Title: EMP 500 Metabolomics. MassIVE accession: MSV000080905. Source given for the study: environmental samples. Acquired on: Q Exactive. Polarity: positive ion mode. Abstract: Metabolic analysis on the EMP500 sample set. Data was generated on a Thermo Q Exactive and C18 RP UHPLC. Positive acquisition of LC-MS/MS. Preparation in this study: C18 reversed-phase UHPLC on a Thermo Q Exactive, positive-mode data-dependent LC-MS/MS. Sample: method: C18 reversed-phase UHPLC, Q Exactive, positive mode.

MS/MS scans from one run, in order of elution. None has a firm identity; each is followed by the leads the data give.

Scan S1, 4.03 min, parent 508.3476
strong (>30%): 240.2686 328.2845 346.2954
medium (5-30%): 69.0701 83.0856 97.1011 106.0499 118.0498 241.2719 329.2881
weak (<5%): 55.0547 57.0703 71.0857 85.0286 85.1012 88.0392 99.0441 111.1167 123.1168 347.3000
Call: A weak lead: HexCer 19:0;O3, C25H49NO9, [M+H]+.
Fragment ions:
  69.0701 C5H9+
  83.0856 C6H11+
  97.1011 C7H13+
  106.0499 C3H8NO3+
  118.0498 C4H8NO3+
  240.2686 C16H34N+
  328.2845 C19H38NO3+
  346.2954 C19H40NO4+

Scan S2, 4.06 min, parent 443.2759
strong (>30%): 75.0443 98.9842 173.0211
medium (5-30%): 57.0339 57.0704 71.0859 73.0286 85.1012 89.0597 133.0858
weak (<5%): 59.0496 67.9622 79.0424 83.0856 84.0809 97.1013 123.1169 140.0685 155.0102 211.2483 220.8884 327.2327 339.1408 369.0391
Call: Tentative composition C25H40NaO5+. A better scan would help confirm this.
Fragment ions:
  57.0339 C3H5O+
  57.0704 C4H9+
  71.0859 C5H11+
  73.0286 C3H5O2+
  75.0443 C3H7O2+
  85.1012 C6H13+
  173.0211 C8H6NaO3+
Possible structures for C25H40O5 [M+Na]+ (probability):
  O=C(C=Cc1ccc(O)cc1)OC(CCCCCCO)CCCCCCCCCO: 13%
  not listed: 87%

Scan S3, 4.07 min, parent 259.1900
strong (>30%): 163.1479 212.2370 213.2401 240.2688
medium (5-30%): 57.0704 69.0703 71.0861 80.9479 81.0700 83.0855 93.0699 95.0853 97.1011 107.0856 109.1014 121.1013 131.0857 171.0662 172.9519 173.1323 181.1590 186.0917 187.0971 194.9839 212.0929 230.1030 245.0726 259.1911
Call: The ion is C14H27O4+. Some main peaks are unassigned, so the spectrum may be mixed.

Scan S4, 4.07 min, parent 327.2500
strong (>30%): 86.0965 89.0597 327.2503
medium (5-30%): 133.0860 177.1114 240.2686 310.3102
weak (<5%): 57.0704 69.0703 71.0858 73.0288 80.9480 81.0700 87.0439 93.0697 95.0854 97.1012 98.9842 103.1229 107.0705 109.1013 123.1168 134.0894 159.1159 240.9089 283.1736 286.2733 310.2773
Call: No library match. No formula scored well. Low-mass fragments fit 133.0860 C6H13O3+, 103.1229 C5H15N2+, 95.0854 C7H11+, 89.0597 C4H9O2+, 86.0965 C5H12N+, 81.0700 C6H9+, 73.0288 C3H5O2+, 71.0858 C5H11+, 69.0703 C5H9+, 57.0704 C4H9+. Commonly read as 133.0860 (polyethylene glycol unit), 89.0597 (polyethylene glycol unit), 86.0965 (leucine or isoleucine immonium), though other structures fit.

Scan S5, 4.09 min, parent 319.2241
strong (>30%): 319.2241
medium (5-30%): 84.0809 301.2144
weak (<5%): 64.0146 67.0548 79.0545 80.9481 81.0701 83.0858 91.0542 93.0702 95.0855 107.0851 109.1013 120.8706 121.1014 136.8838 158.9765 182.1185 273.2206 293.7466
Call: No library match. No formula scored well. Neutral losses: H2O to 301.2144. Low-mass fragments fit 121.1014 C9H13+, 109.1013 C8H13+, 107.0851 C8H11+, 95.0855 C7H11+, 93.0702 C7H9+, 91.0542 C7H7+, 84.0809 C5H10N+, 83.0858 C6H11+, 81.0701 C6H9+, 79.0545 C6H7+, 67.0548 C5H7+. Commonly read as 84.0809 (lysine or pipecolate immonium), though other structures fit.

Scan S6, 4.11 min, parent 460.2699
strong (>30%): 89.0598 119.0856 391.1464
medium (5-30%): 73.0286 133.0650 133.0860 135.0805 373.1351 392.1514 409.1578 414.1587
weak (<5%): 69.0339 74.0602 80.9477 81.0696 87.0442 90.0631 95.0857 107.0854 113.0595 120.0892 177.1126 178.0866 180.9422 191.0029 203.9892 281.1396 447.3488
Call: C26H38NO6+; most likely C26H34O6 as [M+NH4]+. No structure assigned. A better scan would help confirm this.
Fragment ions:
  73.0286 C3H5O2+
  119.0856 C9H11+
  133.0650 C9H9O+
  135.0805 C9H11O+

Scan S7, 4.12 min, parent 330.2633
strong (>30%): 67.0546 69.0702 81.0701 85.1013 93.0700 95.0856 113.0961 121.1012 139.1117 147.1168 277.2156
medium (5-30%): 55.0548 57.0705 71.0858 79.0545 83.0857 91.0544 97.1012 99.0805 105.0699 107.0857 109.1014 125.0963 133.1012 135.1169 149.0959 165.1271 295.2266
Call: [M+NH4]+ of C18H32O4; a weak lead is CCCCCC1OC1CC1OC1CCCCCCCC(=O)O or something close to it.
Fragment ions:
  55.0548 C4H7+
  57.0705 C4H9+
  67.0546 C5H7+
  69.0702 C5H9+
  71.0858 C5H11+
  79.0545 C6H7+
  81.0701 C6H9+
  83.0857 C6H11+
  85.1013 C6H13+
  91.0544 C7H7+
  93.0700 C7H9+
  95.0856 C7H11+
  97.1012 C7H13+
  99.0805 C6H11O+
  105.0699 C8H9+
  107.0857 C8H11+
  109.1014 C8H13+
  113.0961 C7H13O+
  121.1012 C9H13+
  125.0963 C8H13O+
  133.1012 C10H13+
  135.1169 C10H15+
  139.1117 C9H15O+
  147.1168 C11H15+
  149.0959 C10H13O+
  165.1271 C11H17O+
  277.2156 C18H29O2+
  295.2266 C18H31O3+
Possible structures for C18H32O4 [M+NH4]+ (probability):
  CCCCCC1OC1CC1OC1CCCCCCCC(=O)O: 41%
  not listed: 59%

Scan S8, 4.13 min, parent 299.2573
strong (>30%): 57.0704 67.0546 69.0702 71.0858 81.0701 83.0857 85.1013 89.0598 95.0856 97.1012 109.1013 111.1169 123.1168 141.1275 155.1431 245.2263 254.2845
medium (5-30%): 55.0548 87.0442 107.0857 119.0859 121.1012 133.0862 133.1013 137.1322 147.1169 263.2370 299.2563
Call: C18H35O3+; most likely C18H34O3 as [M+H]+. No structure assigned.
Fragment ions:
  55.0548 C4H7+
  57.0704 C4H9+
  67.0546 C5H7+
  69.0702 C5H9+
  71.0858 C5H11+
  81.0701 C6H9+
  83.0857 C6H11+
  85.1013 C6H13+
  87.0442 C4H7O2+
  95.0856 C7H11+
  97.1012 C7H13+
  107.0857 C8H11+
  109.1013 C8H13+
  111.1169 C8H15+
  119.0859 C9H11+
  121.1012 C9H13+
  123.1168 C9H15+
  133.1013 C10H13+
  137.1322 C10H17+
  141.1275 C9H17O+
  147.1169 C11H15+
  155.1431 C10H19O+
  245.2263 C18H29+
  263.2370 C18H31O+
  299.2563 C18H35O3+ (precursor)
Possible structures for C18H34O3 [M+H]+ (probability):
  9-Oxooctadecanoic acid, CCCCCCCCCC(=O)CCCCCCCC(=O)O: 30%
  10-Oxooctadecanoic acid, CCCCCCCCC(=O)CCCCCCCCC(=O)O: 5%
  FA 18:1+1O, CCCCCCCCC1OC1CCCCCCCC(=O)O: 4%
  not listed: 61%

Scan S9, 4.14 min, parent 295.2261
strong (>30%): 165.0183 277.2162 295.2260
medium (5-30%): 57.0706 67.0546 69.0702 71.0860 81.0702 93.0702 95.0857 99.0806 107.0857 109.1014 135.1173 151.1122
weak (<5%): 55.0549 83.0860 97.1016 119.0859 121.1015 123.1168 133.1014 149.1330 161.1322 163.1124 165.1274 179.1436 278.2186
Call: The ion is C18H31O3+.

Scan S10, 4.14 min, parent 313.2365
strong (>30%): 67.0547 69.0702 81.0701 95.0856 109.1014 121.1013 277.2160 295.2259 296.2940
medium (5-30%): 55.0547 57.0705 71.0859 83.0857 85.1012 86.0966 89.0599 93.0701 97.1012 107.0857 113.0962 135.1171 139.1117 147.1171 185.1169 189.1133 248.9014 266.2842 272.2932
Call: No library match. No formula scored well. Neutral losses: H2O to 295.2259, 2 H2O to 277.2160. Low-mass fragments fit 139.1117 C9H15O+, 135.1171 C10H15+, 121.1013 C9H13+, 113.0962 C7H13O+, 109.1014 C8H13+, 107.0857 C8H11+, 97.1012 C7H13+, 95.0856 C7H11+, 93.0701 C7H9+, 89.0599 C4H9O2+, 86.0966 C5H12N+, 85.1012 C6H13+, 83.0857 C6H11+, 81.0701 C6H9+, 71.0859 C5H11+, 69.0702 C5H9+, 67.0547 C5H7+, 57.0705 C4H9+, 55.0547 C4H7+.

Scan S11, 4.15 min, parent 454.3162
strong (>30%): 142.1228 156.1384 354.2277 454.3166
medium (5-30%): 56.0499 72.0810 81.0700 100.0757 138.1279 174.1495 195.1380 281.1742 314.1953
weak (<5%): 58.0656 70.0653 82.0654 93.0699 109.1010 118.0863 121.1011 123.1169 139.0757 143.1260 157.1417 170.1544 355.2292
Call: C25H44NO6+; most likely C25H43NO6 as [M+H]+. No structure assigned.
Fragment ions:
  56.0499 C3H6N+
  58.0656 C3H8N+
  72.0810 C4H10N+
  81.0700 C6H9+
  100.0757 C5H10NO+
  138.1279 C9H16N+
  142.1228 C8H16NO+
  156.1384 C9H18NO+
  174.1495 C9H20NO2+
  195.1380 C12H19O2+
  281.1742 C16H25O4+
  314.1953 C16H28NO5+
  354.2277 C19H32NO5+
  454.3166 C25H44NO6+ (precursor)

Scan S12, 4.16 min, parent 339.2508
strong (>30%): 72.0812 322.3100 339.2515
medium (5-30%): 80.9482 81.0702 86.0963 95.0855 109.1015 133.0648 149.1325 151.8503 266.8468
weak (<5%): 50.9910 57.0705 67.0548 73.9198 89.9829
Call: The ion is C18H36NaO4+. A better scan would help confirm this.

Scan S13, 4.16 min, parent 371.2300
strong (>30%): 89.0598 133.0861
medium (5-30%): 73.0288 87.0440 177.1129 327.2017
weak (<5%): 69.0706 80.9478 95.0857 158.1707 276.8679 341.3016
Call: [M+H]+ of C16H34O9; probably Octaethylene glycol, OCCOCCOCCOCCOCCOCCOCCOCCO or a near isomer.
Fragment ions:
  73.0288 C3H5O2+
  87.0440 C4H7O2+
  89.0598 C4H9O2+
  133.0861 C6H13O3+
  177.1129 C8H17O4+
  327.2017 C14H31O8+
Possible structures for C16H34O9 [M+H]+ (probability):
  Octaethylene glycol, OCCOCCOCCOCCOCCOCCOCCOCCO: 46%
  not listed: 54%

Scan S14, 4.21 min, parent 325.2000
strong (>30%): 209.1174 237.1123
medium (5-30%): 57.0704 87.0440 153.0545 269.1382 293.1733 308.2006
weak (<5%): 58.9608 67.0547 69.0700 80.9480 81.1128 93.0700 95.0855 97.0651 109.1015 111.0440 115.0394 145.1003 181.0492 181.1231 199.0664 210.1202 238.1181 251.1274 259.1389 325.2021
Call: C18H29O5+; most likely C18H28O5 as [M+H]+. No structure assigned.
Fragment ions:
  57.0704 C4H9+
  87.0440 C4H7O2+
  153.0545 C8H9O3+
  209.1174 C12H17O3+
  237.1123 C13H17O4+
  269.1382 C14H21O5+
  325.2021 C18H29O5+ (precursor)

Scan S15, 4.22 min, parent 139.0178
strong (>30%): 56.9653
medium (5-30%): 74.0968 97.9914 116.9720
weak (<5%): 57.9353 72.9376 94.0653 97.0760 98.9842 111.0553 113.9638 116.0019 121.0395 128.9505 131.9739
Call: Reads as inorganic or metal-containing ion.
